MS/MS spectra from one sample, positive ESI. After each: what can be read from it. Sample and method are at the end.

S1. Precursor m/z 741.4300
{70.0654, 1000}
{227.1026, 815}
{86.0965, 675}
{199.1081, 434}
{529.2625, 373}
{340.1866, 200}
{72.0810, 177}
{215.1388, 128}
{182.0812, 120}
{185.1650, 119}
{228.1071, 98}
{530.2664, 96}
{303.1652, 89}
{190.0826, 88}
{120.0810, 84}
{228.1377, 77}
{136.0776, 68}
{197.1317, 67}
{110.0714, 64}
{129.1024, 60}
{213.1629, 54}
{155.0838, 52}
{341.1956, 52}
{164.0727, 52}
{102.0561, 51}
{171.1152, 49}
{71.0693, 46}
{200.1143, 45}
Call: By mass alone: 120.0810 C8H10N+, 102.0561 C4H8NO2+, 86.0965 C5H12N+, 72.0810 C4H10N+, 70.0654 C4H8N+. Possible markers: 86.0965 (leucine or isoleucine immonium), 70.0654 (proline immonium). Retention time: 148 s.

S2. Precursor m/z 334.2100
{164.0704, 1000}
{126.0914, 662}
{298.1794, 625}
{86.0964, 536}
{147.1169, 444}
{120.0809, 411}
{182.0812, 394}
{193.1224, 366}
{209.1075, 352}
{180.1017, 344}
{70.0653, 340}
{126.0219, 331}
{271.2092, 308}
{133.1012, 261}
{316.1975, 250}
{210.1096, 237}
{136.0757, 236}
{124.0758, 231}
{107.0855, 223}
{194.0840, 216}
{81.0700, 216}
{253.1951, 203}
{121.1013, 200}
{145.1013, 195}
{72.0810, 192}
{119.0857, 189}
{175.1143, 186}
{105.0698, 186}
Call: By mass alone: 147.1169 C11H15+, 145.1013 C11H13+, 133.1012 C10H13+, 121.1013 C9H13+, 120.0809 C8H10N+, 119.0857 C9H11+, 107.0855 C8H11+, 105.0698 C8H9+, 86.0964 C5H12N+, 81.0700 C6H9+, 72.0810 C4H10N+, 70.0653 C4H8N+. Possible markers: 120.0809 (phenylalanine immonium), 86.0964 (leucine or isoleucine immonium), 70.0653 (proline immonium). Retention time: 166 s.

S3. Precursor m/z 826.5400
{355.2629, 1000} (C24H35O2+)
{387.2527, 646} (C24H35O4+)
{405.2633, 568} (C24H37O5+)
{373.2732, 554} (C24H37O3+)
{369.2419, 524} (C24H33O3+)
{351.2321, 262} (C24H31O2+)
{356.2666, 224}
{159.1169, 222} (C12H15+)
{431.2768, 219}
{285.1847, 218} (C19H25O2+)
{406.2677, 171}
{388.2562, 168}
{374.2765, 164}
{323.2360, 164} (C23H31O+)
{337.2528, 119} (C24H33O+)
{418.2242, 117} (C23H32NO6+)
{370.2471, 115}
{106.0498, 108} (C3H8NO3+)
{161.1326, 107} (C12H17+)
{81.0700, 106} (C6H9+)
{147.1173, 105} (C11H15+)
{341.2474, 101} (C23H33O2+)
{109.1023, 94} (C8H13+)
{213.1667, 82}
{133.1029, 81}
{145.1028, 80}
{86.0972, 78} (C5H12N+)
{173.1347, 73}
Call: Best ion formula, uncertain: C48H76NO10+. Another ion of the same compound would help confirm this. Retention time: 235 s.

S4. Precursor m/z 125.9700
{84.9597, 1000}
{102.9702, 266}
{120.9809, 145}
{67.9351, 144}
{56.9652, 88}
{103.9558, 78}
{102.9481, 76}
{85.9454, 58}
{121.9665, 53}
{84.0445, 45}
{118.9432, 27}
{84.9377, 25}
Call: Reads as inorganic or metal-containing ion. Retention time: 488 s.

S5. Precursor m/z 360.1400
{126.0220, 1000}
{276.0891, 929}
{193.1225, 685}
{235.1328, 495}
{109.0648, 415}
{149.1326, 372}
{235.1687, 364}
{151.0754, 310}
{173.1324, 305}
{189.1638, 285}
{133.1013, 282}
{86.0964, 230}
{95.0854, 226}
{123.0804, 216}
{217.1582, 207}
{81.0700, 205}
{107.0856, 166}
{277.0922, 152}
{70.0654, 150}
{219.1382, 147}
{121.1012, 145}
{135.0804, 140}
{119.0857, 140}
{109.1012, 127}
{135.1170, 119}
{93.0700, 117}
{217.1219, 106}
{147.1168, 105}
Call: By mass alone: 173.1324 C13H17+, 149.1326 C11H17+, 147.1168 C11H15+, 135.1170 C10H15+, 133.1013 C10H13+, 121.1012 C9H13+, 119.0857 C9H11+, 109.1012 C8H13+, 107.0856 C8H11+, 95.0854 C7H11+, 93.0700 C7H9+, 86.0964 C5H12N+, 81.0700 C6H9+, 70.0654 C4H8N+. Possible markers: 86.0964 (leucine or isoleucine immonium). Tentative formulas, best first: C14H22N3O8+ (92% of fragment height). Retention time: 191 s.

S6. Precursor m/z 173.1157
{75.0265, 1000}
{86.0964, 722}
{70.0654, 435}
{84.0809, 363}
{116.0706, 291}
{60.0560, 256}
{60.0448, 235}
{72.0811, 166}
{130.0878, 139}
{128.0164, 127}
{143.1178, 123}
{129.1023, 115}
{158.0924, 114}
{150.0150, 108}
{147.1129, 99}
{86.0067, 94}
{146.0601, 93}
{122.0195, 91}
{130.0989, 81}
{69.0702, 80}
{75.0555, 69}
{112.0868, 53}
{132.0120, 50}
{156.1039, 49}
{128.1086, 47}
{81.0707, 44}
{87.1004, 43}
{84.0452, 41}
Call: By mass alone: 116.0706 C5H10NO2+, 69.0702 C5H9+. Retention time: 77 s.

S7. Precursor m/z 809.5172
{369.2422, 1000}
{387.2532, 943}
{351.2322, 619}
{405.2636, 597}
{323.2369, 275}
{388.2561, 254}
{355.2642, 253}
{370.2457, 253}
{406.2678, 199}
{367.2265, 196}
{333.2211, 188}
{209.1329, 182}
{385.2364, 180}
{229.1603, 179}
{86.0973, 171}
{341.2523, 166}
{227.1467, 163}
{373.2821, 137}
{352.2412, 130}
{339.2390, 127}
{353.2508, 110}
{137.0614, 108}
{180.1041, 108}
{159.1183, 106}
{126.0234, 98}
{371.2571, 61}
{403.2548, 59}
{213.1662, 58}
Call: The ion at 405.2636 would be the monomer if this is a proton-bound dimer. By mass alone: 86.0973 C5H12N+. Possible markers: 86.0973 (leucine or isoleucine immonium). Retention time: 235 s.

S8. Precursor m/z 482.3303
{75.0265, 1000} (C3H7S+)
{428.2984, 546} (C27H42NOS+ (loss of 3 H2O))
{126.0220, 430} (C2H8NO3S+)
{92.0528, 312} (C3H10NS+)
{337.2520, 279} (C24H33O+)
{464.2810, 221}
{429.3016, 206}
{174.0948, 158} (C8H16NOS+)
{201.1640, 156} (C15H21+)
{319.2415, 145} (C24H31+)
{446.3083, 129} (C27H44NO2S+ (loss of 2 H2O))
{161.1324, 128} (C12H17+)
{213.1639, 127} (C16H21+)
{107.0855, 127} (C8H11+)
{209.1326, 122} (C16H17+)
{95.0855, 122} (C7H11+)
{147.1169, 121} (C11H15+)
{159.1168, 112} (C12H15+)
{215.1791, 112} (C16H23+)
{339.2675, 111} (C24H35O+)
{208.0638, 110} (C7H14NO4S+)
{135.1170, 109} (C10H15+)
{81.0700, 102} (C6H9+)
{227.1435, 96} (C16H19O+)
{465.2851, 95}
{149.1326, 94} (C11H17+)
{175.1482, 92} (C13H19+)
{133.1013, 91} (C10H13+)
Call: Tentatively CSCCNC(=O)CCC(C)C1CCC2C3C(O)C(O)C4CC(O)CCC4(C)C3CCC12C (C27H47NO4S, [M+H]+). Class: Steroids and steroid derivatives. Retention time: 272 s.
Structure candidates for C27H47NO4S [M+H]+, most likely first: CSCCNC(=O)CCC(C)C1CCC2C3C(O)C(O)C4CC(O)CCC4(C)C3CCC12C: 0.51; CSCCNC(=O)CCC(C)C1CCC2C3C(O)CC4CC(O)CCC4(C)C3CC(O)C12C: 0.17; none of these: 0.32

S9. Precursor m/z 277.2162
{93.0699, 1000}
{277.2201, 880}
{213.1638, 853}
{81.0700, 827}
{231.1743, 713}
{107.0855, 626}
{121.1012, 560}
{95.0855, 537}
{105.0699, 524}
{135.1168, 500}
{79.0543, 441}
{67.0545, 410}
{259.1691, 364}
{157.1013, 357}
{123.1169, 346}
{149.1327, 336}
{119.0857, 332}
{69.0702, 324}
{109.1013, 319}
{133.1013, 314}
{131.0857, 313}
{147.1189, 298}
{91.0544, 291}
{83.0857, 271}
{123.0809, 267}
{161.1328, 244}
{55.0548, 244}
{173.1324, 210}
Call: Neutral losses: C2H6O to 231.1743. By mass alone: 173.1324 C13H17+, 161.1328 C12H17+, 149.1327 C11H17+, 135.1168 C10H15+, 133.1013 C10H13+, 131.0857 C10H11+, 123.1169 C9H15+, 121.1012 C9H13+, 119.0857 C9H11+, 109.1013 C8H13+, 107.0855 C8H11+, 105.0699 C8H9+, 95.0855 C7H11+, 93.0699 C7H9+, 91.0544 C7H7+, 83.0857 C6H11+, 81.0700 C6H9+, 79.0543 C6H7+, 69.0702 C5H9+, 67.0545 C5H7+, 55.0548 C4H7+. Possible markers: 91.0544 (benzyl or tropylium). Retention time: 212 s.

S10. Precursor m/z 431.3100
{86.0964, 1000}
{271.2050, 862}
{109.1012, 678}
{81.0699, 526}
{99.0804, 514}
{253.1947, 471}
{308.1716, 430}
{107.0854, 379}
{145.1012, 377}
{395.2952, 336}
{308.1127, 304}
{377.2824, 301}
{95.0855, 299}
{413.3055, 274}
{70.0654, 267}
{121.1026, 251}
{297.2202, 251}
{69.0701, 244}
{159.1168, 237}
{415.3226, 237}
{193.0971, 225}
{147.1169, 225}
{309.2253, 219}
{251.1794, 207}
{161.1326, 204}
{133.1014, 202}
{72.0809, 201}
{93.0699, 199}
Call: By mass alone: 161.1326 C12H17+, 159.1168 C12H15+, 147.1169 C11H15+, 145.1012 C11H13+, 133.1014 C10H13+, 109.1012 C8H13+, 107.0854 C8H11+, 95.0855 C7H11+, 93.0699 C7H9+, 86.0964 C5H12N+, 81.0699 C6H9+, 72.0809 C4H10N+, 70.0654 C4H8N+, 69.0701 C5H9+. Possible markers: 86.0964 (leucine or isoleucine immonium), 70.0654 (proline immonium). Tentative formulas, best first: C22H43N2O6+ (74% of fragment height). Retention time: 189 s.

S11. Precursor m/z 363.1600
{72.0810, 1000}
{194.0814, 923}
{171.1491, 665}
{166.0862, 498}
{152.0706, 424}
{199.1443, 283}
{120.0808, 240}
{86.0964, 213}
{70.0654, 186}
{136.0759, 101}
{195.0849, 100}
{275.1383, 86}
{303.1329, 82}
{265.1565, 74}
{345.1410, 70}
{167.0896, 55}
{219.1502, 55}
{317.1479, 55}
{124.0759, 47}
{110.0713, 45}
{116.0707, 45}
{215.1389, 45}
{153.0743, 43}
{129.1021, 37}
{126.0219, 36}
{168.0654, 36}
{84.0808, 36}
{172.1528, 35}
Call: By mass alone: 120.0808 C8H10N+, 86.0964 C5H12N+, 72.0810 C4H10N+, 70.0654 C4H8N+. Possible markers: 120.0808 (phenylalanine immonium), 86.0964 (leucine or isoleucine immonium), 70.0654 (proline immonium). Retention time: 149 s.

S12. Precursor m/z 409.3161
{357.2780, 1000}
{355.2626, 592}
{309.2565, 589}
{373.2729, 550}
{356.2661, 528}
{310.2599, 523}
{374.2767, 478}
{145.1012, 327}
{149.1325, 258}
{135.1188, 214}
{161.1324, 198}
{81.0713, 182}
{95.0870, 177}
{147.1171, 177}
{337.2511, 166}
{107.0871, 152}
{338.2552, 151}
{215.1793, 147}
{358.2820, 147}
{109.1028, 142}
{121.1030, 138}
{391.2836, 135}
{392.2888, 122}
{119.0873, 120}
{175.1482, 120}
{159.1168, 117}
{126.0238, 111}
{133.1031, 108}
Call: Neutral losses: NH3 to 392.2888. By mass alone: 161.1324 C12H17+, 159.1168 C12H15+, 149.1325 C11H17+, 147.1171 C11H15+, 145.1012 C11H13+. Retention time: 296 s.

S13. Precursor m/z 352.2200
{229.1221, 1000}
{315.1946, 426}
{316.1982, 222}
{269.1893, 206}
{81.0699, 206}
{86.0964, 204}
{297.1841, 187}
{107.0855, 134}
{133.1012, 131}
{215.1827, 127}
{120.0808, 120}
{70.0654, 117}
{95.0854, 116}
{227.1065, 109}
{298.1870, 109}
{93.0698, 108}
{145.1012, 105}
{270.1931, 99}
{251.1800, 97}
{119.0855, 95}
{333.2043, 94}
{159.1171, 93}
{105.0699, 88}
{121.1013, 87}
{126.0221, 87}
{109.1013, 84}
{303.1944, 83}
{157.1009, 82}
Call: Neutral losses: 2 H2O to 316.1982, 3 H2O to 298.1870. By mass alone: 145.1012 C11H13+, 133.1012 C10H13+, 121.1013 C9H13+, 120.0808 C8H10N+, 119.0855 C9H11+, 109.1013 C8H13+, 107.0855 C8H11+, 105.0699 C8H9+, 95.0854 C7H11+, 93.0698 C7H9+, 86.0964 C5H12N+, 81.0699 C6H9+, 70.0654 C4H8N+. Possible markers: 86.0964 (leucine or isoleucine immonium). Retention time: 173 s.

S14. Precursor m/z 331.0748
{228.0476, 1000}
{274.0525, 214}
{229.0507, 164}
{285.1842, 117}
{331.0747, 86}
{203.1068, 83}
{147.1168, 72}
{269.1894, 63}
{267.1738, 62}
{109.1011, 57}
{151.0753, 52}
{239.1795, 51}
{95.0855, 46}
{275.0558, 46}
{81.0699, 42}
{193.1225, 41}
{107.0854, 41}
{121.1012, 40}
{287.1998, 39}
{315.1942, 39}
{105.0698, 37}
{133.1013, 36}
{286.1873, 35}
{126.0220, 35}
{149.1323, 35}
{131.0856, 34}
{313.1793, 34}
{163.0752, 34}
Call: By mass alone: 109.1011 C8H13+. Tentative formulas, best first: C16H15N2O4S+ (68% of fragment height). Retention time: 232 s.

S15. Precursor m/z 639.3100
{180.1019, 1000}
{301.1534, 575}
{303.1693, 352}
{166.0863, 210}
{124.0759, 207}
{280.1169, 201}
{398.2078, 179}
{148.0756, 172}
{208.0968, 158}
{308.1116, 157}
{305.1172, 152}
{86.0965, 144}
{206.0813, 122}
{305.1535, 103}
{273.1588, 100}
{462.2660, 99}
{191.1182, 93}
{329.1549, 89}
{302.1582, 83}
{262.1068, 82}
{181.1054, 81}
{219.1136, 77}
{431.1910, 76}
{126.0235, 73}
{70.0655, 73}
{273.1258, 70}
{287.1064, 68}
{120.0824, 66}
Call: By mass alone: 86.0965 C5H12N+, 70.0655 C4H8N+. Retention time: 223 s.

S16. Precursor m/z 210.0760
{150.0550, 1000} (C8H8NO2+ (loss of C2H4O2))
{124.0758, 157} (C7H10NO+ (loss of C3H2O3))
{120.0809, 112} (C8H10N+ (loss of C2H2O4))
{151.0585, 112}
{70.0654, 78} (C4H8N+)
{81.0336, 73} (C5H5O+)
{210.0763, 67} (C10H12NO4+ (precursor))
{86.0964, 64}
{84.0808, 61}
{193.1222, 53}
{165.1227, 50}
{95.0492, 41} (C6H7O+)
{83.0856, 40}
{188.1231, 34}
{164.1093, 32}
{147.1174, 31}
{110.0714, 31}
{72.0810, 30}
{81.0700, 30}
{91.0541, 28}
{133.1015, 28}
{119.0858, 28}
{83.0492, 28}
{55.0546, 27}
{175.1148, 25}
{93.0700, 25}
{105.0700, 25}
{131.0872, 23}
Call: Best ion formula, uncertain: C10H12NO4+. Retention time: 132 s.

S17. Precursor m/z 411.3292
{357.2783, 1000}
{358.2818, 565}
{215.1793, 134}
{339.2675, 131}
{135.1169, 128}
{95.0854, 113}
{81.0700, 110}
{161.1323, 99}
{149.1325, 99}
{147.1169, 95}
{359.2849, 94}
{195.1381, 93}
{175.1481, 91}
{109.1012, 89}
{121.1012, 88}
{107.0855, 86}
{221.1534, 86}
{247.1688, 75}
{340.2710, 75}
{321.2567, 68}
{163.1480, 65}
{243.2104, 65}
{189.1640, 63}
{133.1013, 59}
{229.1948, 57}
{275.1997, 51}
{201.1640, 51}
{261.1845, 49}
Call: By mass alone: 163.1480 C12H19+, 161.1323 C12H17+, 149.1325 C11H17+, 147.1169 C11H15+, 135.1169 C10H15+, 133.1013 C10H13+, 121.1012 C9H13+, 109.1012 C8H13+, 107.0855 C8H11+, 95.0854 C7H11+, 81.0700 C6H9+. Retention time: 301 s.

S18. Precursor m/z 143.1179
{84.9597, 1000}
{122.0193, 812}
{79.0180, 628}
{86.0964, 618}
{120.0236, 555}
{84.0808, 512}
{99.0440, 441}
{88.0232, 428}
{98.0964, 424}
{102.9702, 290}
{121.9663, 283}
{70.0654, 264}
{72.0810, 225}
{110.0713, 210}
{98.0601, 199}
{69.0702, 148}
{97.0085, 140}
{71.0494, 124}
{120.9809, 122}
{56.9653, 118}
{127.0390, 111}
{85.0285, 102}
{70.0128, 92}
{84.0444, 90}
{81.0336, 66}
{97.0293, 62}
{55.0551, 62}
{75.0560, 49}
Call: Best ion formula, uncertain: C7H15N2O+. Much of the strong signal is not assigned to this ion. Retention time: 110 s.

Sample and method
Source: Mus musculus
Instrument: Q Exactive
Material: feces
Method: RPLC positive mode Q Exactive
Health: healthy
Treatment: air (control)
Medium: high-fat diet
Time: age 12 weeks
Genotype: Ldlr knockout
Project: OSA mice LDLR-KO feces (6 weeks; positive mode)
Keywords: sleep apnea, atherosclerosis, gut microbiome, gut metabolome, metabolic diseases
